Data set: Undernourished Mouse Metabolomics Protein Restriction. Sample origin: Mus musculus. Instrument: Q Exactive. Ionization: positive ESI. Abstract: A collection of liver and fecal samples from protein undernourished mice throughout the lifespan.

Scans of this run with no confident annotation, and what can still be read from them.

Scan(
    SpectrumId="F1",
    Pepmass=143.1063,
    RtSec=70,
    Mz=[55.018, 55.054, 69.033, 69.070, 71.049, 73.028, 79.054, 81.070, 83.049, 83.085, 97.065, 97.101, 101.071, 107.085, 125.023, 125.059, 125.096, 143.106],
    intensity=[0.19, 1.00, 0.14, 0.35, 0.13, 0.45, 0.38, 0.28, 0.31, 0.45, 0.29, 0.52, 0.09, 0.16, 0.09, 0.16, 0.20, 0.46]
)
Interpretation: Likely formula C8H14O2 ([M+H]+, ion C8H15O2+).
Peak formulas, by exact mass: 55.018 = C3H3O+; 55.054 = C4H7+; 69.033 = C4H5O+; 69.070 = C5H9+; 71.049 = C4H7O+; 73.028 = C3H5O2+; 79.054 = C6H7+; 81.070 = C6H9+; 83.049 = C5H7O+; 83.085 = C6H11+; 97.065 = C6H9O+; 97.101 = C7H13+; 107.085 = C8H11+; 125.096 = C8H13O+; 143.106 = precursor

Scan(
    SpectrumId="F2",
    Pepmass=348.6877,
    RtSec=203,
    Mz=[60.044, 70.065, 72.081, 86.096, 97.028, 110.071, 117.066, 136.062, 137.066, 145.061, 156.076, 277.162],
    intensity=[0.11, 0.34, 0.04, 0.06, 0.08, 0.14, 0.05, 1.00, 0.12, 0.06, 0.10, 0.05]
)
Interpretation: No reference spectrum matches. No formula scored well. Fragments with one fitting formula: 145.061 C5H9N2O3+, 136.062 C5H6N5+, 110.071 C5H8N3+, 97.028 C5H5O2+, 86.096 C5H12N+, 70.065 C4H8N+, 60.044 C2H6NO+. Commonly read as 136.062 (protonated adenine), 70.065 (proline immonium), though other structures fit.

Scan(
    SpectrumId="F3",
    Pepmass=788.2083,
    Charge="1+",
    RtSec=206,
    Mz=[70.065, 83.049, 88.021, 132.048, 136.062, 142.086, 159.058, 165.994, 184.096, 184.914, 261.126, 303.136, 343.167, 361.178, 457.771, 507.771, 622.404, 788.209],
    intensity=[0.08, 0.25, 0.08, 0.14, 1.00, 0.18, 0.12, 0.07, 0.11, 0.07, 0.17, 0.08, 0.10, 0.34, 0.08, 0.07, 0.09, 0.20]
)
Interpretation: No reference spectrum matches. No formula scored well. Fragments with one fitting formula: 142.086 C7H12NO2+, 136.062 C5H6N5+, 83.049 C5H7O+, 70.065 C4H8N+. Commonly read as 136.062 (protonated adenine), though other structures fit.

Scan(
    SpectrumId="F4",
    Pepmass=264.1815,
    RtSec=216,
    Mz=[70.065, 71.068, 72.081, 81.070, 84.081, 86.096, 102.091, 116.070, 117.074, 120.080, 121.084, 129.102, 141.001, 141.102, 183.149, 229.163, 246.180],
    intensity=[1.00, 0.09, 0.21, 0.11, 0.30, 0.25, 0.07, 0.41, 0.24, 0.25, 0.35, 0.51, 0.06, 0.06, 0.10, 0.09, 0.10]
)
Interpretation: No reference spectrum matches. No formula scored well. Fragments with one fitting formula: 141.102 C7H13N2O+, 129.102 C6H13N2O+, 116.070 C5H10NO2+, 102.091 C5H12NO+, 86.096 C5H12N+, 84.081 C5H10N+, 72.081 C4H10N+, 70.065 C4H8N+. Commonly read as 86.096 (leucine or isoleucine immonium), 84.081 (lysine or pipecolate immonium), 70.065 (proline immonium), though other structures fit.

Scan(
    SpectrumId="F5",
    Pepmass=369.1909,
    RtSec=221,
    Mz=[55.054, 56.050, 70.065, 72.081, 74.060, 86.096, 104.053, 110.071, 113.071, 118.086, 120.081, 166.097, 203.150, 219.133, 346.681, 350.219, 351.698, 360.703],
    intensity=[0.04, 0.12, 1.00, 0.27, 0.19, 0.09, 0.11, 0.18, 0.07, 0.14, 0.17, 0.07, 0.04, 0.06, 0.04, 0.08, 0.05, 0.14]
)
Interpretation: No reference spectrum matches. No formula scored well. Fragments with one fitting formula: 166.097 C8H12N3O+, 120.081 C8H10N+, 118.086 C5H12NO2+, 113.071 C5H9N2O+, 110.071 C5H8N3+, 86.096 C5H12N+, 74.060 C3H8NO+, 72.081 C4H10N+, 70.065 C4H8N+, 56.050 C3H6N+. Commonly read as 120.081 (phenylalanine immonium), 110.071 (histidine immonium), 70.065 (proline immonium), though other structures fit.

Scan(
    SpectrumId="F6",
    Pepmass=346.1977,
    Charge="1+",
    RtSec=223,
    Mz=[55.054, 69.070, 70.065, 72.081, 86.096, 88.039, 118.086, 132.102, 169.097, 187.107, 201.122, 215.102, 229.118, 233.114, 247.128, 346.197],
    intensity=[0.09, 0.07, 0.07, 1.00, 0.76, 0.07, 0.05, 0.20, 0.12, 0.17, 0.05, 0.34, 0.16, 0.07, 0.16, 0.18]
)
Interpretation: Tentatively Val-Asp-Ile, CCC(C)C(NC(=O)C(CC(=O)O)NC(=O)C(N)C(C)C)C(=O)O or a related isomer (C15H27N3O6, [M+H]+). Class: Polypeptides.
Peak formulas, by exact mass: 55.054 = C4H7+; 69.070 = C5H9+; 70.065 = C4H8N+; 72.081 = C4H10N+; 86.096 = C5H12N+; 88.039 = C3H6NO2+; 118.086 = C5H12NO2+; 132.102 = C6H14NO2+; 169.097 = C8H13N2O2+; 187.107 = C8H15N2O3+; 201.122 = C9H17N2O3+; 215.102 = C9H15N2O4+; 229.118 = C10H17N2O4+; 233.114 = C9H17N2O5+; 247.128 = C10H19N2O5+; 346.197 = precursor
Chance of each structure for C15H27N3O6 [M+H]+: Val-Asp-Ile, CCC(C)C(NC(=O)C(CC(=O)O)NC(=O)C(N)C(C)C)C(=O)O 0.15; Val-Asp-Leu, CC(C)CC(NC(=O)C(CC(=O)O)NC(=O)C(N)C(C)C)C(=O)O 0.06; something else 0.79

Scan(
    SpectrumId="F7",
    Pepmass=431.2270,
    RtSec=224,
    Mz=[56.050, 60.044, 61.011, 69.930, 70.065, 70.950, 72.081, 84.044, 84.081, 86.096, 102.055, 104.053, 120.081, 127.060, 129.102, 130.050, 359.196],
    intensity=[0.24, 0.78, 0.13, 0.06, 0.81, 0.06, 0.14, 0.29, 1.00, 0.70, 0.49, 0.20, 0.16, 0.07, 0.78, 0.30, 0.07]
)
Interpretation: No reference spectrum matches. No formula scored well. Fragments with one fitting formula: 130.050 C5H8NO3+, 129.102 C6H13N2O+, 120.081 C8H10N+, 102.055 C4H8NO2+, 86.096 C5H12N+, 84.081 C5H10N+, 84.044 C4H6NO+, 72.081 C4H10N+, 70.065 C4H8N+, 60.044 C2H6NO+, 56.050 C3H6N+. Commonly read as 120.081 (phenylalanine immonium), 86.096 (leucine or isoleucine immonium), 84.081 (lysine or pipecolate immonium), though other structures fit.

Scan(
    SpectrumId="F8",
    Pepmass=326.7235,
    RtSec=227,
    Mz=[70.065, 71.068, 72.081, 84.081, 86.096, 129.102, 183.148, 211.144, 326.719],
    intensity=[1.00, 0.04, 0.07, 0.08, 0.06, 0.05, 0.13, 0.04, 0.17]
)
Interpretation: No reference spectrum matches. No formula scored well. Fragments with one fitting formula: 86.096 C5H12N+, 84.081 C5H10N+, 72.081 C4H10N+, 70.065 C4H8N+. Commonly read as 70.065 (proline immonium), though other structures fit.
